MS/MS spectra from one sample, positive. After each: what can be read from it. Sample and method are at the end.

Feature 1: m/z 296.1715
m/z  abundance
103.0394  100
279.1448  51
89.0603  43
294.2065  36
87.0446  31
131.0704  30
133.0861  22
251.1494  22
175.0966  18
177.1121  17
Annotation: Tentatively 1,4,7,10,13,16-hexaoxacyclooctadecan-2-one, O=C1COCCOCCOCCOCCOCCO1 (C12H22O7, [M+NH4]+). Estimated probability 0.62. Retention time: 3.9 min.
Candidates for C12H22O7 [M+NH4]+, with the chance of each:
- 1,4,7,10,13,16-hexaoxacyclooctadecan-2-one, O=C1COCCOCCOCCOCCOCCO1: 0.62
- something else: 0.38
Peaks:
- 87.0446 C4H7O2+
- 89.0603 C4H9O2+
- 103.0394 C4H7O3+
- 131.0704 C6H11O3+
- 133.0861 C6H13O3+
- 175.0966 C8H15O4+
- 177.1121 C8H17O4+
- 251.1494 C11H23O6+ loss of CH3NO
- 279.1448 C12H23O7+ loss of NH3

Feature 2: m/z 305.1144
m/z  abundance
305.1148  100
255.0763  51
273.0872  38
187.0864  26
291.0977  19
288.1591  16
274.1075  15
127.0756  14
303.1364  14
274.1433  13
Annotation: Ion formula probably C15H17N2O5+. Estimated probability 0.57. Retention time: 3.9 min.
Candidates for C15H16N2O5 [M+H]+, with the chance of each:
- COC(=O)c1ccccc1Nc1c(NCC(C)O)c(=O)c1=O: 0.07
- COC(=O)c1ccccc1NC(=O)c1cc(CC(C)O)on1 (in silico): 0.03
- something else: 0.90
Peaks:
- 127.0756 C7H11O2+
- 187.0864 C11H11N2O+
- 255.0763 C14H11N2O3+ loss of CH6O2
- 273.0872 C14H13N2O4+ loss of CH4O
- 291.0977 C14H15N2O5+ loss of CH2
- 305.1148 C15H17N2O5+ (precursor)

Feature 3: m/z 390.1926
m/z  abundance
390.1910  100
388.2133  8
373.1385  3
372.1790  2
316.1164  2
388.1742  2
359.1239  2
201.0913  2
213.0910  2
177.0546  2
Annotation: Ion formula probably C21H28NO6+. Retention time: 4.0 min.

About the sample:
Listed for the study as a whole: Synechococcus, environmental samples
Mass spectrometer: Q Exactive HF-X
Preparation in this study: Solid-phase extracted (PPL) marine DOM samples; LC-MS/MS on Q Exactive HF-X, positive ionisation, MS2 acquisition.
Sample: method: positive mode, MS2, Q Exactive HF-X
Title: DOM Interlab-LCMS 2021 - lab 18
Tags: DOM, Interlab LCMS
